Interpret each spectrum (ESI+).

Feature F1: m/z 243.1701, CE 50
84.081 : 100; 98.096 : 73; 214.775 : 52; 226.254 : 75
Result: Likely formula C12H22N2O3 ([M+H]+, ion C12H23N2O3+). The spectrum may be mixed. tR 10.4 min.
Assigned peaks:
  84.081: C5H10N+
  98.096: C6H12N+

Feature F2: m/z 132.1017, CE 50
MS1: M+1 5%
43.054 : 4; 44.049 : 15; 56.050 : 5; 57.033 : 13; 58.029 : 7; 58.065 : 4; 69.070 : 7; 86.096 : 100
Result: Likely Leucine, CC(C)CC(N)C(=O)O or a close isomer (C6H13NO2, [M+H]+). Likely class: Carboxylic acids and derivatives. tR 10.4 min.
Assigned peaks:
  43.054: C3H7+ loss of C3H7NO2
  44.049: C2H6N+ loss of C4H8O2
  56.050: C3H6N+ loss of C3H8O2
  57.033: C3H5O+ loss of C3H9NO
  58.029: C2H4NO+ loss of C4H10O
  58.065: C3H8N+ loss of C3H6O2
  69.070: C5H9+ loss of CH5NO2
  86.096: C5H12N+ loss of CH2O2
Chance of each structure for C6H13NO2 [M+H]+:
  Leucine, CC(C)CC(N)C(=O)O: 0.84
  other: 0.16

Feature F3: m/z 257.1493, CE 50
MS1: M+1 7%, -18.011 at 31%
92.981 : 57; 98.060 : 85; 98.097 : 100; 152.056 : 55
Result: Likely formula C12H20N2O4 ([M+H]+, ion C12H21N2O4+). Likely class: Carboxylic acids and derivatives. A better scan would help confirm this. tR 10.4 min.
Assigned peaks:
  98.060: C5H8NO+
  98.097: C6H12N+
Chance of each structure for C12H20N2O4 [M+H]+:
  CCC(C)C(NC(=O)CN1CCCC1=O)C(=O)O: 0.09
  CC(C)CC(NC(=O)C1CCCN1C=O)C(=O)O (in silico): 0.05
  CCC(C)C(NC(=O)C1CCCN1C=O)C(=O)O (in silico): 0.05
  CC(C)CC(NC(=O)CN1CCCC1=O)C(=O)O: 0.03
  other: 0.78

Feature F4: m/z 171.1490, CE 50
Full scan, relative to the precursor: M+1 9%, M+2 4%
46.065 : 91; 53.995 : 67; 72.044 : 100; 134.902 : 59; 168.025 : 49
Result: Ion formula probably C9H19N2O+. tR 10.4 min.
Assigned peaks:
  46.065: C2H8N+
  72.044: C3H6NO+ loss of C6H13N

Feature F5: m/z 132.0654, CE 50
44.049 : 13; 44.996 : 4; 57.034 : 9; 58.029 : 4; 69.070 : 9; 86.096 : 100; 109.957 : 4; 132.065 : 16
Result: Composition C5H10NO3+; not identified further. Much of the strong signal is not assigned to this ion. The spectrum may be mixed. tR 10.5 min.

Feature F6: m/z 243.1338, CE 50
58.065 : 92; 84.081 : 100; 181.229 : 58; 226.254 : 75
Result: Ion formula probably C11H19N2O4+. The spectrum may be mixed. tR 10.5 min.
Assigned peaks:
  58.065: C3H8N+
  84.081: C5H10N+

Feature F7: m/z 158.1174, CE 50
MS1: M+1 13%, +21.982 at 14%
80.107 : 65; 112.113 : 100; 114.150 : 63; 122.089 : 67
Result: Composition C8H16NO2+; not identified further. Much of the strong signal is not assigned to this ion. tR 10.5 min.

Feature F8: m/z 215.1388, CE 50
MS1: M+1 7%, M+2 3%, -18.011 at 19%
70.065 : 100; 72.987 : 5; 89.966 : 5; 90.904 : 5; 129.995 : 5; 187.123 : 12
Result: Ion formula probably C10H19N2O3+. tR 10.5 min.
Assigned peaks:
  70.065: C4H8N+

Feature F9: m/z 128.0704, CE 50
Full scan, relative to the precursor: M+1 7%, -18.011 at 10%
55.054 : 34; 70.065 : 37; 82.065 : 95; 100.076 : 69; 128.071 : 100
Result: Likely formula C6H9NO2 ([M+H]+, ion C6H10NO2+). tR 10.5 min.
Assigned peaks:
  55.054: C4H7+ loss of C2H3NO2
  70.065: C4H8N+ loss of C2H2O2
  82.065: C5H8N+ loss of CH2O2
  100.076: C5H10NO+ loss of CO
  128.071: C6H10NO2+ precursor

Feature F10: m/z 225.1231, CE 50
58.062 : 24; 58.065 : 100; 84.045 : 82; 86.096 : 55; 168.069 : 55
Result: Ion formula probably C11H17N2O3+. The spectrum may be mixed. tR 10.5 min.
Assigned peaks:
  58.065: C3H8N+
  84.045: C4H6NO+
  86.096: C5H12N+

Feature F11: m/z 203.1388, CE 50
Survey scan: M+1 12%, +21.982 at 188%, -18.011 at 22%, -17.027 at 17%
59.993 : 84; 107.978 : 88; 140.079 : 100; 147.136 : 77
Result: Composition C9H19N2O3+; not identified further. A better scan would help confirm this. Much of the strong signal is not assigned to this ion. tR 10.5 min.

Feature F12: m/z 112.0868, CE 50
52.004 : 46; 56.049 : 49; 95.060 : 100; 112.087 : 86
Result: Likely formula C5H9N3 ([M+H]+, ion C5H10N3+). The spectrum may be mixed. tR 10.5 min.
Assigned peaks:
  56.049: C3H6N+ loss of C2H4N2
  95.060: C5H7N2+ loss of NH3
  112.087: C5H10N3+ precursor
Chance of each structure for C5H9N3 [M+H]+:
  Betazole, NCCc1ccn[nH]1: 0.19
  other: 0.81

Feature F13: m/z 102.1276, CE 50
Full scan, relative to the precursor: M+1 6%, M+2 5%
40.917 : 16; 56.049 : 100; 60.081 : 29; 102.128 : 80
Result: Likely formula C6H15N ([M+H]+, ion C6H16N+). tR 10.5 min.

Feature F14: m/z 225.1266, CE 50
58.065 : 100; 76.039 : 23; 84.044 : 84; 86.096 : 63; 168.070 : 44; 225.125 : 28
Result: Ion formula probably C8H21N2O3S+. The spectrum may be mixed. tR 10.5 min.
Assigned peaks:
  58.065: C3H8N+
  76.039: C2H6NO2+
  84.044: C4H6NO+
  86.096: C5H12N+
  168.070: C5H14NO3S+ loss of C3H7N
  225.125: C8H21N2O3S+ precursor
Chance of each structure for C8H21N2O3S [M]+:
  3-aminopropyl-dimethyl-(3-sulfopropyl)azanium, C[N+](C)(CCCN)CCCS(=O)(=O)O: 0.24
  other: 0.76

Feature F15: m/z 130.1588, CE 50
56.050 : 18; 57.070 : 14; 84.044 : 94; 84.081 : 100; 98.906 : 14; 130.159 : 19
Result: Ion formula probably C8H20N+. Much of the strong signal is not assigned to this ion. The spectrum may be mixed. tR 10.5 min.

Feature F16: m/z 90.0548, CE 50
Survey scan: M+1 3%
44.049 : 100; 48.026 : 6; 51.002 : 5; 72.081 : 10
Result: [M+H]+ of C3H7NO2; best candidate, uncertain: Alanine, CC(N)C(=O)O. Likely class: Carboxylic acids and derivatives. tR 10.5 min.
Assigned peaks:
  44.049: C2H6N+ loss of CH2O2
Chance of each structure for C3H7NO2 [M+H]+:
  Alanine, CC(N)C(=O)O: 0.51
  Sarcosine, CNCC(=O)O: 0.13
  other: 0.36

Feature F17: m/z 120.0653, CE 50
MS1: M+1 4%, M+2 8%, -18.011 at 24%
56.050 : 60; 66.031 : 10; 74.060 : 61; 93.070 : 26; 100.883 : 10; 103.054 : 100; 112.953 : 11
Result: Composition C4H10NO3+; not identified further. tR 10.5 min.

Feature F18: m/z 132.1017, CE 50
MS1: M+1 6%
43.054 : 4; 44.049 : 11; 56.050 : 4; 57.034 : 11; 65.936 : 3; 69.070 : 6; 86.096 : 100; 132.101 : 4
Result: Likely Leucine, CC(C)CC(N)C(=O)O or a close isomer (C6H13NO2, [M+H]+). Likely class: Carboxylic acids and derivatives. tR 10.5 min.
Assigned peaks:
  44.049: C2H6N+ loss of C4H8O2
  57.034: C3H5O+ loss of C3H9NO
  69.070: C5H9+ loss of CH5NO2
  86.096: C5H12N+ loss of CH2O2
  132.101: C6H14NO2+ precursor
Chance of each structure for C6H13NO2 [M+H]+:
  Leucine, CC(C)CC(N)C(=O)O: 0.84
  other: 0.16

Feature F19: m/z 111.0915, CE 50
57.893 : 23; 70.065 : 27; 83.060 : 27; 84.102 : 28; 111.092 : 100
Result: Composition C6H11N2+; not identified further. The spectrum may be mixed. tR 10.5 min.
Assigned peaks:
  70.065: C4H8N+ loss of C2H3N
  83.060: C4H7N2+ loss of C2H4
  111.092: C6H11N2+ precursor

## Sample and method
Mass spectrometer: Thermo Orbitrap Exploris 240
Run type: blank
Run details: material: Bacterial cells
Data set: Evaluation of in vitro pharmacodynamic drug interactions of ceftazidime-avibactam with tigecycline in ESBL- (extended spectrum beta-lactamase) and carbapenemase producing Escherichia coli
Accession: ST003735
